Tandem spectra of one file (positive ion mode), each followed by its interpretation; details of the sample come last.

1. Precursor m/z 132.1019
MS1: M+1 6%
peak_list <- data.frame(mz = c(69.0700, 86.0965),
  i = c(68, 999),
  assignment = c("C5H9+ (CH5NO2 lost)", "C5H12N+ (CH2O2 lost)"))
Which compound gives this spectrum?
Tentatively Isoleucine, CCC(C)C(N)C(=O)O or a related isomer (C6H13NO2, [M+H]+). tR 2.3 min. Energy setting: 40.
Chance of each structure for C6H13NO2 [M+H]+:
- Isoleucine, CCC(C)C(N)C(=O)O (0.32)
- Leucine, CC(C)CC(N)C(=O)O (0.09)
- Norleucine, CCCCC(N)C(=O)O (0.03)
- not listed (0.56)

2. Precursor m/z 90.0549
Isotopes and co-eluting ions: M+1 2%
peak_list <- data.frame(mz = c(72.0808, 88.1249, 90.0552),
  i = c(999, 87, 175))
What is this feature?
Composition C3H8NO2+; not identified further. A better scan would help confirm this. Much of the strong signal is not assigned to this ion. tR 2.3 min. Energy setting: 40.

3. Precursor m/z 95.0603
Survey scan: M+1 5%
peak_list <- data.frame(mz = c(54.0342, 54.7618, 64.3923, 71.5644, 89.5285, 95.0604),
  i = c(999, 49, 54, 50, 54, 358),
  assignment = c("C3H4N+ (C2H3N lost)", NA, NA, NA, NA, "C5H7N2+ (precursor)"))
What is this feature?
Composition C5H7N2+; not identified further. A better scan would help confirm this. tR 2.0 min. Energy setting: 40.

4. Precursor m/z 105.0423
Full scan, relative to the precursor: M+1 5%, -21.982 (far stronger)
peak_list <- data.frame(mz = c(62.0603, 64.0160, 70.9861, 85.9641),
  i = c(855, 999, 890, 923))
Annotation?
Tentative composition C4H6N2Na+. Much of the strong signal is not assigned to this ion. tR 1.9 min. Energy setting: 40.

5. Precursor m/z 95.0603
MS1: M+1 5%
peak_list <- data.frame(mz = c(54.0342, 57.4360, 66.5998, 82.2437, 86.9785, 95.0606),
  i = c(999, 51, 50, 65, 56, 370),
  assignment = c("C3H4N+ (C2H3N lost)", NA, NA, NA, NA, "C5H7N2+ (precursor)"))
Which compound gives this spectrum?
Composition C5H7N2+; not identified further. A better scan would help confirm this. tR 2.2 min. Energy setting: 40.

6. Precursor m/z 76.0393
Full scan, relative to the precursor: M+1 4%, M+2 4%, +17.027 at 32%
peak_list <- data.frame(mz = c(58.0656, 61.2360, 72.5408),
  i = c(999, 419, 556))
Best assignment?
Tentative composition C2H6NO2+. A better scan would help confirm this. Much of the strong signal is not assigned to this ion. tR 2.4 min. Energy setting: 40.

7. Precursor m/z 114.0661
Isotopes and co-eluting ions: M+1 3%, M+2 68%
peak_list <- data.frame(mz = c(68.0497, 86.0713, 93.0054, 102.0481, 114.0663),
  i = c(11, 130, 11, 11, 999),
  assignment = c(NA, "C3H8N3+ (CO lost)", NA, NA, "C4H8N3O+ (precursor)"))
What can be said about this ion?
C4H8N3O+; most likely C4H7N3O as [M+H]+. No structure assigned. tR 2.1 min. Energy setting: 40.
Chance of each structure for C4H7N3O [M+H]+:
- Creatinine, CN1CC(=O)NC1=N (0.20)
- not listed (0.80)

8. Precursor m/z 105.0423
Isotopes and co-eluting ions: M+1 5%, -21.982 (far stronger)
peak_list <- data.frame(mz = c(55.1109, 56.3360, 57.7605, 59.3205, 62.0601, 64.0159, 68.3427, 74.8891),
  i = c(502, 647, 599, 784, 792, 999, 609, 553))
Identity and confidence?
Tentative composition C4H6N2Na+. Much of the strong signal is not assigned to this ion. tR 2.1 min. Energy setting: 40.

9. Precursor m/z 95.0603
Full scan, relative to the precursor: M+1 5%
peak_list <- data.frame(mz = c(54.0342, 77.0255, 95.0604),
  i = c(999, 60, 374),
  assignment = c("C3H4N+ (C2H3N lost)", NA, "C5H7N2+ (precursor)"))
Annotation?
Composition C5H7N2+; not identified further. A better scan would help confirm this. tR 1.8 min. Energy setting: 40.

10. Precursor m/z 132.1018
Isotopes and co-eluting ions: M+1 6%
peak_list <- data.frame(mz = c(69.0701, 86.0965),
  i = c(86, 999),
  assignment = c("C5H9+ (CH5NO2 lost)", "C5H12N+ (CH2O2 lost)"))
Which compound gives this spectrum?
Tentatively Isoleucine, CCC(C)C(N)C(=O)O or a related isomer (C6H13NO2, [M+H]+). tR 1.9 min. Energy setting: 40.
Chance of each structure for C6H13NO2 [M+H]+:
- Isoleucine, CCC(C)C(N)C(=O)O (0.32)
- Leucine, CC(C)CC(N)C(=O)O (0.09)
- Norleucine, CCCCC(N)C(=O)O (0.03)
- not listed (0.56)

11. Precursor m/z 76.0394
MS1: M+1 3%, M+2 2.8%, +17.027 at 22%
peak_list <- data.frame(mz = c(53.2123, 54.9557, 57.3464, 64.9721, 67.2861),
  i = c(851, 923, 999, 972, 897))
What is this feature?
Tentative composition C2H6NO2+. A better scan would help confirm this. Much of the strong signal is not assigned to this ion. tR 2.2 min. Energy setting: 40.

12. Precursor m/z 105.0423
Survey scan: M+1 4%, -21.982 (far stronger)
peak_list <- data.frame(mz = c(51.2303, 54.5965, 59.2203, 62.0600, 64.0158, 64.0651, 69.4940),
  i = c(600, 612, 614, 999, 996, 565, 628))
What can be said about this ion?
Tentative composition C4H6N2Na+. Much of the strong signal is not assigned to this ion. tR 2.3 min. Energy setting: 40.

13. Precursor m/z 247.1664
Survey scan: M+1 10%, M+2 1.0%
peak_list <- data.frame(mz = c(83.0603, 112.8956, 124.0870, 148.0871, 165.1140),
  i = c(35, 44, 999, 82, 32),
  assignment = c(NA, NA, "C6H10N3+", "C8H10N3+ (C4H9N3 lost)", NA))
What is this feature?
Tentative composition C12H19N6+. tR 1.9 min. Energy setting: 40.

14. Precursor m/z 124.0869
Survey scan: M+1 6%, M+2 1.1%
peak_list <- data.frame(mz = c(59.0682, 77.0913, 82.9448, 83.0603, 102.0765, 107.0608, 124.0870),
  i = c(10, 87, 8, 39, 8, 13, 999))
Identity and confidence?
Composition C6H10N3+; not identified further. tR 2.3 min. Energy setting: 40.

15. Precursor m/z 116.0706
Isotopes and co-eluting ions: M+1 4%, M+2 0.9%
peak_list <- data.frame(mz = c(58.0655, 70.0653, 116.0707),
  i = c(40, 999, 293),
  assignment = c("C3H8N+ (C2H2O2 lost)", "C4H8N+ (CH2O2 lost)", "C5H10NO2+ (precursor)"))
What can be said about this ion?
Tentatively Proline, O=C(O)C1CCCN1 (C5H9NO2, [M+H]+). tR 2.4 min. Energy setting: 40.
Chance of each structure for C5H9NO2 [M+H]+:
- Proline, O=C(O)C1CCCN1 (0.59)
- not listed (0.41)

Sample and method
Organism or sample type: Mus musculus
Mass spectrometer: Thermo Q Exactive Orbitrap
Genotype: myeloid Arg1 knockout (LysM-Cre; Arg1fl/fl)
Material: tumor interstitial fluid (pancreatic ductal adenocarcinoma)
Run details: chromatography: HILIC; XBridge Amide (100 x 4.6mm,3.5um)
Project: HPLC-MS-MS analysis amino acid levels in PDAC IF samples upon arginase inhibition
Accession: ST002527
